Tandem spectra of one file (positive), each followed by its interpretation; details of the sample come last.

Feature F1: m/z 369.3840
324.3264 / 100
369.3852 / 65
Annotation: Likely Stearamidopropyl dimethylamine, CCCCCCCCCCCCCCCCCC(=O)NCCCN(C)C or a close isomer (C23H48N2O, [M+H]+). Likely class: Fatty Acyls. Observed at 10.3 min.
Peaks: 324.3264 C21H42NO+ (C2H7N lost) | 369.3852 C23H49N2O+ precursor
Ranked candidates for C23H48N2O [M+H]+: Stearamidopropyl dimethylamine, CCCCCCCCCCCCCCCCCC(=O)NCCCN(C)C, p=81% | something else, p=19%

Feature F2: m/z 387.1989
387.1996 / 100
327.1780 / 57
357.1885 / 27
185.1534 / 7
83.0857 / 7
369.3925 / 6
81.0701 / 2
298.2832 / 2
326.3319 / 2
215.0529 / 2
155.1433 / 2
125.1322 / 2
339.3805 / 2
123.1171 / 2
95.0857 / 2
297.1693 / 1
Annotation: Ion formula probably C17H32NaO8+. Observed at 10.4 min.
Peaks: 81.0701 C6H9+ | 83.0857 C6H11+ | 185.1534 C11H21O2+ | 327.1780 C15H28NaO6+ (C2H4O2 lost) | 357.1885 C16H30NaO7+ (CH2O lost) | 387.1996 C17H32NaO8+ precursor

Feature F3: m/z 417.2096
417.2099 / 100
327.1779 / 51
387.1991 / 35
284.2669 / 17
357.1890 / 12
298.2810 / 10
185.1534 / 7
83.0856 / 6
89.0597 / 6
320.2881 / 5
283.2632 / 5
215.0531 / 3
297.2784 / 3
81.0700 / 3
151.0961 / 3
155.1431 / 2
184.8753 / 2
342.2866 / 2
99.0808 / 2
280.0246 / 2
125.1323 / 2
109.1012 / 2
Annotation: C18H34NaO9+; most likely C18H34O9 as [M+Na]+. No structure assigned. Another ion of the same compound would help confirm this. Observed at 10.4 min.
Peaks: 81.0700 C6H9+ | 83.0856 C6H11+ | 89.0597 C4H9O2+ | 151.0961 C6H15O4+ | 155.1431 C10H19O+ | 185.1534 C11H21O2+ | 215.0531 C7H12NaO6+ | 327.1779 C15H28NaO6+ (C3H6O3 lost) | 357.1890 C16H30NaO7+ (C2H4O2 lost) | 387.1991 C17H32NaO8+ (CH2O lost) | 417.2099 C18H34NaO9+ precursor

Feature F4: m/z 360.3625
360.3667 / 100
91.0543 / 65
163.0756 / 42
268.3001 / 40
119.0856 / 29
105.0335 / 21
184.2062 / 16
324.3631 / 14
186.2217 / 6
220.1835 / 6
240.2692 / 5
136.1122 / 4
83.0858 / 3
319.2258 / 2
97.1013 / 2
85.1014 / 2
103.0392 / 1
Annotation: Fragments with one fitting formula: 136.1122 C9H14N+, 119.0856 C9H11+, 91.0543 C7H7+. Possible markers: 91.0543 (benzyl or tropylium). Observed at 10.4 min.

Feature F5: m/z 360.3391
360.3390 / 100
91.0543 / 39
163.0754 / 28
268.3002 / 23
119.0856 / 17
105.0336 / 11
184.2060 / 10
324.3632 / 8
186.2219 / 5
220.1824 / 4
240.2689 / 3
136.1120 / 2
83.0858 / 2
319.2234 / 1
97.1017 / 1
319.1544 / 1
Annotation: Neutral losses: HCl to 324.3632. Fragments with one fitting formula: 136.1120 C9H14N+, 119.0856 C9H11+, 91.0543 C7H7+. Possible markers: 91.0543 (benzyl or tropylium). Observed at 10.4 min.

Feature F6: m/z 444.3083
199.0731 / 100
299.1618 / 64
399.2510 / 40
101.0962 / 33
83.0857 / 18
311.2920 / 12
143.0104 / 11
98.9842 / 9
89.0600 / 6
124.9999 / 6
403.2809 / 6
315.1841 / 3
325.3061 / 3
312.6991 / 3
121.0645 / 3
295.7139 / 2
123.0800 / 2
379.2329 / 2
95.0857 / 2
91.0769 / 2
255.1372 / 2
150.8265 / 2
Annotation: C20H47NO7P+; most likely C20H43O7P as [M+NH4]+. No structure assigned. Observed at 10.5 min.
Peaks: 83.0857 C6H11+ | 89.0600 C4H9O2+ | 98.9842 H4O4P+ | 101.0962 C6H13O+ | 124.9999 C2H6O4P+ | 143.0104 C2H8O5P+ | 199.0731 C6H16O5P+ | 299.1618 C12H28O6P+ | 399.2510 C18H40O7P+ (C2H7N lost)
Ranked candidates for C20H43O7P [M+NH4]+: CCCCCCOCCOP(=O)(OCCOCCCC)OCCOCCCC (in silico), p=10% | something else, p=90%

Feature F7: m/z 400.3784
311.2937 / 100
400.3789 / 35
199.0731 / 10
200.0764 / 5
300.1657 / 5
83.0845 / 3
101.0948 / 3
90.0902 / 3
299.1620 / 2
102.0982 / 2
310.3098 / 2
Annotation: Composition C24H50NO3+; not identified further. Observed at 10.5 min.

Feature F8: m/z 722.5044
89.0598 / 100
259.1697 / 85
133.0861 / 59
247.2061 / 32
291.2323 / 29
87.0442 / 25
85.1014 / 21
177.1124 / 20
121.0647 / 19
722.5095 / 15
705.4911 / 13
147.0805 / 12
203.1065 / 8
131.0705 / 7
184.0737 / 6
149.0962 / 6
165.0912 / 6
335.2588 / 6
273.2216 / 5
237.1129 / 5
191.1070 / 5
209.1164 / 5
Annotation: [M+NH4]+ of C37H68O12; a weak lead is CCCCCCCCCc1ccc(OCCOCCOCCOCCOCCOCCOCCOCCOCCOCCOCCO)cc1 or something close to it. Likely class: Phenol ethers. Observed at 10.6 min.
Peaks: 85.1014 C6H13+ | 87.0442 C4H7O2+ | 89.0598 C4H9O2+ | 121.0647 C8H9O+ | 131.0705 C6H11O3+ | 133.0861 C6H13O3+ | 147.0805 C10H11O+ | 149.0962 C10H13O+ | 165.0912 C10H13O2+ | 177.1124 C8H17O4+ | 191.1070 C12H15O2+ | 203.1065 C13H15O2+ | 237.1129 C13H17O4+ | 247.2061 C17H27O+ | 259.1697 C17H23O2+ | 273.2216 C19H29O+ | 291.2323 C19H31O2+ | 335.2588 C21H35O3+ | 722.5095 C37H72NO12+ precursor
Ranked candidates for C37H68O12 [M+NH4]+: CCCCCCCCCc1ccc(OCCOCCOCCOCCOCCOCCOCCOCCOCCOCCOCCO)cc1, p=34% | CCCCCCC(C)(C)c1ccc(OCCOCCOCCOCCOCCOCCOCCOCCOCCOCCOCCO)cc1, p=9% | CCC(C)CCC(CC)c1ccc(OCCOCCOCCOCCOCCOCCOCCOCCOCCOCCOCCO)cc1, p=4% | something else, p=53%

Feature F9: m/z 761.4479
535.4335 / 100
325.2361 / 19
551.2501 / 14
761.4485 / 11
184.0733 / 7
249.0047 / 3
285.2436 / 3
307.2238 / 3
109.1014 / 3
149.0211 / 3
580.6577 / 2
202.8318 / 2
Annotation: Probably SQDG 28:0, C37H70O12S, as [M+Na]+. Observed at 10.6 min.
Peaks: 325.2361 C17H34NaO4+ | 535.4335 C31H60NaO5+ | 551.2501 C23H44NaO11S+ | 761.4485 C37H70NaO12S+ precursor

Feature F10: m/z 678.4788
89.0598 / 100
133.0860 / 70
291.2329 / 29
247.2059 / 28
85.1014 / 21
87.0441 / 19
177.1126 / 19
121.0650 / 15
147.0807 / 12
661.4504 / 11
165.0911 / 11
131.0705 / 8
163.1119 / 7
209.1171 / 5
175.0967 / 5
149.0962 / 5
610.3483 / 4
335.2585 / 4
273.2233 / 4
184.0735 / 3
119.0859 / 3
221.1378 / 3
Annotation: [M+NH4]+ of C35H64O11; a weak lead is CCCCCCCCCc1ccc(OCCOCCOCCOCCOCCOCCOCCOCCOCCOCCO)cc1 or something close to it. Likely class: Phenol ethers. Observed at 10.6 min.
Peaks: 85.1014 C6H13+ | 87.0441 C4H7O2+ | 89.0598 C4H9O2+ | 121.0650 C8H9O+ | 131.0705 C6H11O3+ | 133.0860 C6H13O3+ | 147.0807 C10H11O+ | 149.0962 C10H13O+ | 163.1119 C11H15O+ | 165.0911 C10H13O2+ | 175.0967 C8H15O4+ | 177.1126 C8H17O4+ | 209.1171 C12H17O3+ | 247.2059 C17H27O+ | 291.2329 C19H31O2+
Ranked candidates for C35H64O11 [M+NH4]+: CCCCCCCCCc1ccc(OCCOCCOCCOCCOCCOCCOCCOCCOCCOCCO)cc1, p=18% | CCCCCCC(C)(C)c1ccc(OCCOCCOCCOCCOCCOCCOCCOCCOCCOCCO)cc1, p=14% | CC(C)CC(C)CC(C)c1ccc(OCCOCCOCCOCCOCCOCCOCCOCCOCCOCCO)cc1, p=6% | something else, p=62%

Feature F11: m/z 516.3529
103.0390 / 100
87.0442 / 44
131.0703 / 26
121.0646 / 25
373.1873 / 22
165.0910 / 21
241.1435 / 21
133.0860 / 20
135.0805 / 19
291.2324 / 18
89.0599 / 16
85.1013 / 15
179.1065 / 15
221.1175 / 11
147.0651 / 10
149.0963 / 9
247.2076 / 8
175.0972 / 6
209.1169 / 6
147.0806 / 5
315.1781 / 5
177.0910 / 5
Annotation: [M+NH4]+ of C27H46O8; a weak lead is CCCCCCCCCc1ccc(OCCOCCOCCOCCOCCOCC(=O)O)cc1 or something close to it. Observed at 10.7 min.
Peaks: 85.1013 C6H13+ | 87.0442 C4H7O2+ | 103.0390 C4H7O3+ | 121.0646 C8H9O+ | 131.0703 C6H11O3+ | 135.0805 C9H11O+ | 147.0651 C6H11O4+ | 147.0806 C10H11O+ | 149.0963 C10H13O+ | 165.0910 C10H13O2+ | 175.0972 C8H15O4+ | 177.0910 C11H13O2+ | 179.1065 C11H15O2+ | 209.1169 C12H17O3+ | 221.1175 C13H17O3+ | 241.1435 C13H21O4+ | 291.2324 C19H31O2+
Ranked candidates for C27H46O8 [M+NH4]+: CCCCCCCCCc1ccc(OCCOCCOCCOCCOCCOCC(=O)O)cc1, p=42% | CCC(C)CCC(CC)c1ccc(OCCOCCOCCOCCOCCOCC(=O)O)cc1, p=8% | something else, p=50%

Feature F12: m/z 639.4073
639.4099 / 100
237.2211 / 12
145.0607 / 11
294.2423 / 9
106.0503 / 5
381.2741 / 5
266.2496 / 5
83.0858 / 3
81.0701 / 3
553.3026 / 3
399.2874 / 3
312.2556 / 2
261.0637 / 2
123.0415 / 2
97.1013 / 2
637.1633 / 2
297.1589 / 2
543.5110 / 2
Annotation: Composition C33H60NaO10+; not identified further. Another ion of the same compound would help confirm this. Observed at 10.7 min.

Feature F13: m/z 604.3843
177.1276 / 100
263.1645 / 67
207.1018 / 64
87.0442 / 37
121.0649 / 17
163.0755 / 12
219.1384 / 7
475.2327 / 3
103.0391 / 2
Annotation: [M+NH4]+ of C34H50O8, probably Cc1cc(CCC(=O)OCCOCCOCCOC(=O)CCc2cc(C)c(O)c(C(C)(C)C)c2)cc(C(C)(C)C)c1O. Likely class: Benzene and substituted derivatives. Observed at 10.7 min.
Peaks: 87.0442 C4H7O2+ | 121.0649 C8H9O+ | 163.0755 C10H11O2+ | 177.1276 C12H17O+ (*Cc1cc(C)c(O)c(C(C)(C)C)c1) | 207.1018 C12H15O3+ | 219.1384 C14H19O2+ (*C(=O)CCc1cc(C)c(O)c(C(C)(C)C)c1) | 263.1645 C16H23O3+ (*CCOC(=O)CCc1cc(C)c(O)c(C(C)(C)C)c1)
Ranked candidates for C34H50O8 [M+NH4]+: Cc1cc(CCC(=O)OCCOCCOCCOC(=O)CCc2cc(C)c(O)c(C(C)(C)C)c2)cc(C(C)(C)C)c1O, p=85% | something else, p=15%

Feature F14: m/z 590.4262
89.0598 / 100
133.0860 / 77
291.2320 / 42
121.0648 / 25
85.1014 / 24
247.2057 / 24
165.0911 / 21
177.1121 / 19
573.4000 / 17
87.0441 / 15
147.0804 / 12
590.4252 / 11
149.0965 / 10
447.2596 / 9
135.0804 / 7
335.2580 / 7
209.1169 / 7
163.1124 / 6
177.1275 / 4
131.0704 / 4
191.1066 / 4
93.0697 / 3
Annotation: [M+NH4]+ of C31H56O9; a weak lead is CCCCCCCCCc1ccc(OCCOCCOCCOCCOCCOCCOCCOCCO)cc1 or something close to it. Likely class: Phenol ethers. Observed at 10.7 min.
Peaks: 85.1014 C6H13+ | 87.0441 C4H7O2+ | 121.0648 C8H9O+ | 131.0704 C6H11O3+ | 135.0804 C9H11O+ | 147.0804 C10H11O+ | 149.0965 C10H13O+ | 163.1124 C11H15O+ | 165.0911 C10H13O2+ | 177.1275 C12H17O+ | 191.1066 C12H15O2+ | 209.1169 C12H17O3+ | 247.2057 C17H27O+ | 291.2320 C19H31O2+ | 447.2596 C22H39O9+ | 573.4000 C31H57O9+ (NH3 lost) | 590.4252 C31H60NO9+ precursor
Ranked candidates for C31H56O9 [M+NH4]+: CCCCCCCCCc1ccc(OCCOCCOCCOCCOCCOCCOCCOCCO)cc1, p=30% | CCCCCCC(C)(C)c1ccc(OCCOCCOCCOCCOCCOCCOCCOCCO)cc1, p=20% | something else, p=50%

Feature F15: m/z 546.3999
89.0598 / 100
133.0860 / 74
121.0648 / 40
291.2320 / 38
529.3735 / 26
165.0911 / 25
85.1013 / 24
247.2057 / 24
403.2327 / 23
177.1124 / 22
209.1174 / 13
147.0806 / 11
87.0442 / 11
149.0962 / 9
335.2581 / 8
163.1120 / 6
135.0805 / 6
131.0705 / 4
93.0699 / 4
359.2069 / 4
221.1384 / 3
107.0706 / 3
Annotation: [M+NH4]+ of C29H52O8; a weak lead is CCCCCCCCCc1ccc(OCCOCCOCCOCCOCCOCCOCCO)cc1 or something close to it. Likely class: Benzene and substituted derivatives. Observed at 10.7 min.
Peaks: 85.1013 C6H13+ | 87.0442 C4H7O2+ | 93.0699 C7H9+ | 121.0648 C8H9O+ | 131.0705 C6H11O3+ | 135.0805 C9H11O+ | 147.0806 C10H11O+ | 149.0962 C10H13O+ | 163.1120 C11H15O+ | 165.0911 C10H13O2+ | 209.1174 C12H17O3+ | 247.2057 C17H27O+ | 291.2320 C19H31O2+ | 403.2327 C20H35O8+ | 529.3735 C29H53O8+ (NH3 lost)
Ranked candidates for C29H52O8 [M+NH4]+: CCCCCCCCCc1ccc(OCCOCCOCCOCCOCCOCCOCCO)cc1, p=22% | CCCCCCC(C)(C)c1ccc(OCCOCCOCCOCCOCCOCCOCCO)cc1, p=18% | something else, p=60%

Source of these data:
Source given for the study: environmental samples
Mass spectrometer: Q Exactive
Sample: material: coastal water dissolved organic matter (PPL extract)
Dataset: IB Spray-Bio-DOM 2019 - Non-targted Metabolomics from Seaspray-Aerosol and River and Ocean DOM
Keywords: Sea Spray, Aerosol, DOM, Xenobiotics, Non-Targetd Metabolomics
